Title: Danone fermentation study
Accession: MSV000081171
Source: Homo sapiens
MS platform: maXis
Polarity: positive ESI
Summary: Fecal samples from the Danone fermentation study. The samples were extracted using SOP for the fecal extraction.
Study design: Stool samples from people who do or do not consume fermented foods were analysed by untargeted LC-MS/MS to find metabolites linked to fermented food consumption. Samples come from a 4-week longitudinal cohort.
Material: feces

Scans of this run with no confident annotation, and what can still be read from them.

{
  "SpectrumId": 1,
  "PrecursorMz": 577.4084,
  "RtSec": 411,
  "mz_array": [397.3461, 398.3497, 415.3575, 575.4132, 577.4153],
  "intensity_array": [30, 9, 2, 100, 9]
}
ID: Best ion formula, uncertain: C34H57O7+. A better scan would help confirm this. Much of the strong signal is not assigned to this ion.

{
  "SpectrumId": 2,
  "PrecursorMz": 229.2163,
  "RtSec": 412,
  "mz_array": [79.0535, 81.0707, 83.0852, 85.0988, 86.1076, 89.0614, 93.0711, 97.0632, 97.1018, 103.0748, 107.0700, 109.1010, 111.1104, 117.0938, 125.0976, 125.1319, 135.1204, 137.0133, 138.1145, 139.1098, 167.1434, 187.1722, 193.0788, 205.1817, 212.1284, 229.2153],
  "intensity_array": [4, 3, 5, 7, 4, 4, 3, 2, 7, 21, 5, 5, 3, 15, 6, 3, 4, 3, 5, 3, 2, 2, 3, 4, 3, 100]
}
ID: Ion formula C14H29O2+; adduct and structure open.

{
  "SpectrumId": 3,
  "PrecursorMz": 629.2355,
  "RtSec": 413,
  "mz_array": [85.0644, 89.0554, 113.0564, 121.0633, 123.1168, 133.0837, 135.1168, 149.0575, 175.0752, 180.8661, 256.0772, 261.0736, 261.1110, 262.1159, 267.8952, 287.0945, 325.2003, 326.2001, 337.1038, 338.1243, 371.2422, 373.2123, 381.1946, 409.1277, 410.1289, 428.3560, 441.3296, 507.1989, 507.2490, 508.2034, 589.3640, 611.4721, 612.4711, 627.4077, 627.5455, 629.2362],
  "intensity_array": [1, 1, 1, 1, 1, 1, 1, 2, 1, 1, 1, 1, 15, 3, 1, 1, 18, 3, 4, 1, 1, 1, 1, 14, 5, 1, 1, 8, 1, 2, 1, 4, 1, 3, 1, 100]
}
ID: By mass alone: 135.1168 C10H15+, 123.1168 C9H15+, 85.0644 C5H9O+.

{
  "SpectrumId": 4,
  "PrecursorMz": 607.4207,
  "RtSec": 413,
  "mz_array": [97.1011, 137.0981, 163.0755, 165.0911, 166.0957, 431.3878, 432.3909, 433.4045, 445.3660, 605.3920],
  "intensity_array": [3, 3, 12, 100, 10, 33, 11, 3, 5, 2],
  "ion": ["", "", "C10H11O2+", "C10H13O2+", "", "C29H51O2+", "", "", "C29H49O3+", ""]
}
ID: Likely formula C35H58O8 ([M+H]+, ion C35H59O8+). Likely class: Prenol lipids.
Possible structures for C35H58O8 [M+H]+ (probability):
- Cc1c(C)c2c(c(C)c1OC1OC(C(=O)O)C(O)C(O)C1O)CCC(C)(CCCC(C)CCCC(C)CCCC(C)C)O2 (in silico), p=0.20
- none of these, p=0.80

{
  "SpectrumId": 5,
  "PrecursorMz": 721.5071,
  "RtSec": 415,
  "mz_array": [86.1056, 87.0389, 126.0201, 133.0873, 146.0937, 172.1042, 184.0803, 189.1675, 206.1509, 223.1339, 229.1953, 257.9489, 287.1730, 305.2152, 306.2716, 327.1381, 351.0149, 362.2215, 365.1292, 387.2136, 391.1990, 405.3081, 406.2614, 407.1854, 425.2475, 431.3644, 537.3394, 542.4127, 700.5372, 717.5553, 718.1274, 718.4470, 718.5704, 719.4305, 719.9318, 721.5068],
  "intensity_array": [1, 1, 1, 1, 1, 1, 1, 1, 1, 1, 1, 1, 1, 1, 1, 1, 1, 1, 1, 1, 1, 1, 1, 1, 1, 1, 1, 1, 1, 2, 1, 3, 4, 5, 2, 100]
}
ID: Best ion formula, uncertain: C36H74NaO12+. This ion alone may not settle the call.

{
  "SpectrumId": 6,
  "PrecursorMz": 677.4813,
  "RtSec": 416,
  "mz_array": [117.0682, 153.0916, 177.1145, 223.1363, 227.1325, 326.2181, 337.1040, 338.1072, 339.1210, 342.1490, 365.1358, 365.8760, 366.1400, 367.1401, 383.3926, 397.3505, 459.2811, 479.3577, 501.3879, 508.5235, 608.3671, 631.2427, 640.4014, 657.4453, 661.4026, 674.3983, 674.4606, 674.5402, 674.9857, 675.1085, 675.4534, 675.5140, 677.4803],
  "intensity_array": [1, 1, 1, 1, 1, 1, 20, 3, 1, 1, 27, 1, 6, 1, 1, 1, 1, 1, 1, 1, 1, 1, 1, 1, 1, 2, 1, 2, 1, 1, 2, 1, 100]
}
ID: Best ion formula, uncertain: C34H70NaO11+. This ion alone may not settle the call.

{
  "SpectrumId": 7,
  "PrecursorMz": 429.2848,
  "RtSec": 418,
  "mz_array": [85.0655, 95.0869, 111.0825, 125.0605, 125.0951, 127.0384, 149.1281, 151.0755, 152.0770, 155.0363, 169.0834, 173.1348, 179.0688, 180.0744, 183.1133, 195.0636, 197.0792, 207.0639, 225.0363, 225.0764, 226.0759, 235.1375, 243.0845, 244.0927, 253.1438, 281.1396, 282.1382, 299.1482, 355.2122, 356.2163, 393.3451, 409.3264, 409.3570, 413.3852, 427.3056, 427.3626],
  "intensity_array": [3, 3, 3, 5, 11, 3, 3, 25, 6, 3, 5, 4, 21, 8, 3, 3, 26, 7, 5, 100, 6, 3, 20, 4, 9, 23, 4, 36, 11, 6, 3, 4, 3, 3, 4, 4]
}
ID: Ion formula C23H41O7+; adduct and structure open. A better scan would help confirm this.

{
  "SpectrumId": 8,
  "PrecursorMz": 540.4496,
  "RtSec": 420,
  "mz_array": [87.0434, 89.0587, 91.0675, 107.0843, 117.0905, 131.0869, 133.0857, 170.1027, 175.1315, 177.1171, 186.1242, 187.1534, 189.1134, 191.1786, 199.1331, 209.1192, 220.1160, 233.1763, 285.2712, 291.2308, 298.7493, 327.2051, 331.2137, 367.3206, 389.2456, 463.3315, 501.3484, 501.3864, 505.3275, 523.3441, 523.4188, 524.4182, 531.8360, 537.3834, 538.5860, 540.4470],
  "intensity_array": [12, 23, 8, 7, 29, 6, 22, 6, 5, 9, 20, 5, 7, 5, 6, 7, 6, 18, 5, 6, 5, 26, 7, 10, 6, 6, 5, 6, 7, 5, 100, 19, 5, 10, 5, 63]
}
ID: By mass alone: 170.1027 C6H12N5O+, 133.0857 C6H13O3+, 117.0905 C6H13O2+, 87.0434 C4H7O2+. Possible markers: 133.0857 (polyethylene glycol unit).

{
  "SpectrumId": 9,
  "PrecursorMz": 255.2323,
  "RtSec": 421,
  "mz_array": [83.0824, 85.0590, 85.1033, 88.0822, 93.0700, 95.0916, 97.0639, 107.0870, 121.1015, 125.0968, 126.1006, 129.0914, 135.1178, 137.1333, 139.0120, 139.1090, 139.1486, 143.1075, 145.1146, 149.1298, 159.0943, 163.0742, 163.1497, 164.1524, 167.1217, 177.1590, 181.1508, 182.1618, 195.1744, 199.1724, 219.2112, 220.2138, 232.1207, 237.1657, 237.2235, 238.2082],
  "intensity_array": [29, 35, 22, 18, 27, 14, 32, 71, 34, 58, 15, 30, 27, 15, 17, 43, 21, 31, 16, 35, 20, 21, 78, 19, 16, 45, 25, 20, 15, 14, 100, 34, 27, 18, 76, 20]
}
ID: Ion formula C16H31O2+; adduct and structure open. Much of the strong signal is not assigned to this ion.

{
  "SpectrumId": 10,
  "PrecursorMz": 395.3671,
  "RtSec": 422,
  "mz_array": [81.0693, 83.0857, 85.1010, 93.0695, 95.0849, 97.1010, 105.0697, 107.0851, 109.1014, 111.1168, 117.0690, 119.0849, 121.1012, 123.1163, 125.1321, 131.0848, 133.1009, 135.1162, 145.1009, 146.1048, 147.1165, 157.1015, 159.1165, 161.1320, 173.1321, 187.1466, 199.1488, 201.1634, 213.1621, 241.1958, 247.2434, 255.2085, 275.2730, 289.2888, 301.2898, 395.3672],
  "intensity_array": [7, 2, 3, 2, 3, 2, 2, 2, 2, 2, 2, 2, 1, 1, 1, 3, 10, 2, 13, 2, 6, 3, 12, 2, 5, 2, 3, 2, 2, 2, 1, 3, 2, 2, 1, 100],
  "ion": ["C6H9+", "C6H11+", "C6H13+", "C7H9+", "C7H11+", "C7H13+", "C8H9+", "C8H11+", "C8H13+", "C8H15+", "C9H9+", "C9H11+", "C9H13+", "C9H15+", "C9H17+", "C10H11+", "C10H13+", "C10H15+", "C11H13+", "", "C11H15+", "C12H13+", "C12H15+", "C12H17+", "C13H17+", "C14H19+", "", "C15H21+", "C16H21+", "", "", "", "C20H35+", "C21H37+", "", "precursor"]
}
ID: Best ion formula, uncertain: C29H47+. Likely class: Steroids and steroid derivatives.
Possible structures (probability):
- Ikshusterol, CCC(CCC(C)C1CCC2C3C(O)C=C4CC(O)CCC4(C)C3CCC12C)C(C)C as [M+H-2H2O]+, p=0.19
- Stigmast-4-ene-3,6-diol, CCC(CCC(C)C1CCC2C3CC(O)C4=CC(O)CCC4(C)C3CCC12C)C(C)C as [M+H-2H2O]+, p=0.04
- CCC(CCC(C)C1CCC2C3C=CC4=CC=CCC4(C)C3CCC12C)C(C)C as [M+H]+, p=0.04
- none of these, p=0.73

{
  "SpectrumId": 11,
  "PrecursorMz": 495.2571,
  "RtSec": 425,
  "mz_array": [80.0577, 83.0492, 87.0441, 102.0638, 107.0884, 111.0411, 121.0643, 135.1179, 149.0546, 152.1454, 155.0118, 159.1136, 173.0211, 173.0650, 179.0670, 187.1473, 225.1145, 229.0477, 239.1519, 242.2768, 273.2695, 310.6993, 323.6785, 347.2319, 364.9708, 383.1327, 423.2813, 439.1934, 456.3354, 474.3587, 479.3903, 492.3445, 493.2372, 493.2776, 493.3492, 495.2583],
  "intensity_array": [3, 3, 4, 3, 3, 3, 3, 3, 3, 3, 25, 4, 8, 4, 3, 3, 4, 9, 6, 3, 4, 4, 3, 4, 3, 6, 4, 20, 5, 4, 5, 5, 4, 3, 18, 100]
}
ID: Mass differences fit C4H8 to 439.1934. By mass alone: 121.0643 C8H9O+, 87.0441 C4H7O2+, 83.0492 C5H7O+.

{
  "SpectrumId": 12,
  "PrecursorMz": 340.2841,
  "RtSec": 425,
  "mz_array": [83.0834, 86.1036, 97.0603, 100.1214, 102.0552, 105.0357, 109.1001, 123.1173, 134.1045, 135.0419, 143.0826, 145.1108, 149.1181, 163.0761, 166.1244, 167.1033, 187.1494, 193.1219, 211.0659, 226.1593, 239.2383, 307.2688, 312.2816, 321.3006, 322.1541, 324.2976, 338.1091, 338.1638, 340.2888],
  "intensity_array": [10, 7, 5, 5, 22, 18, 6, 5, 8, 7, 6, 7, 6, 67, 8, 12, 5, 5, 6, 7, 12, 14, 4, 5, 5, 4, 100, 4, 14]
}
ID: Ion formula C20H38NO3+; adduct and structure open. A better scan would help confirm this.

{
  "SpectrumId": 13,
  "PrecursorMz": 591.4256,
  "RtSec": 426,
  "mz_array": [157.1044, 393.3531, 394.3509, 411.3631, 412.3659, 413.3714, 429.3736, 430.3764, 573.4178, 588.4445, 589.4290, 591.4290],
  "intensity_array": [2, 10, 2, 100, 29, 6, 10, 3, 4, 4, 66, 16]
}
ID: Best ion formula, uncertain: C35H59O7+. A better scan would help confirm this.

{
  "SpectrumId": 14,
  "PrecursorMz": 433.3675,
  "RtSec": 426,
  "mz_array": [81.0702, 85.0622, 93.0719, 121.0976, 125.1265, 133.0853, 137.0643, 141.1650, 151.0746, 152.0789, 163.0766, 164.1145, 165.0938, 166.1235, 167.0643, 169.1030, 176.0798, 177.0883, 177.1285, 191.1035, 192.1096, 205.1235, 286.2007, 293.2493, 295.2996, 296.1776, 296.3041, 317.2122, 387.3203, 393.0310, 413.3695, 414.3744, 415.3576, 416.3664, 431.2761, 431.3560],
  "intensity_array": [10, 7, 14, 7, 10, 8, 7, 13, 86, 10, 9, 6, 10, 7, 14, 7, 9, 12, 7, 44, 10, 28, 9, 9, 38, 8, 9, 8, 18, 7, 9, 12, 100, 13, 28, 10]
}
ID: Ion formula C28H49O3+; adduct and structure open.

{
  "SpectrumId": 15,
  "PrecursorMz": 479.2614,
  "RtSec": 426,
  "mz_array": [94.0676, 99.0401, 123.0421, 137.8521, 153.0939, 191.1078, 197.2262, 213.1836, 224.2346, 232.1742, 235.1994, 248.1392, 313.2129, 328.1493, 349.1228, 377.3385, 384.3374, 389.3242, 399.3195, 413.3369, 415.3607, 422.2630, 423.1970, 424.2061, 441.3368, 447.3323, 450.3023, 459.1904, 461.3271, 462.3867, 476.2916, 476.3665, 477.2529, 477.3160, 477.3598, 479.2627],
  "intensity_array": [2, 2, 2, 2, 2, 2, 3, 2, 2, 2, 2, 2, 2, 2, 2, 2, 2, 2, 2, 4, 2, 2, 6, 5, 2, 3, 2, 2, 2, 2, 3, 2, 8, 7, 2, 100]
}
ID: Best ion formula, uncertain: C24H40NaO8+.
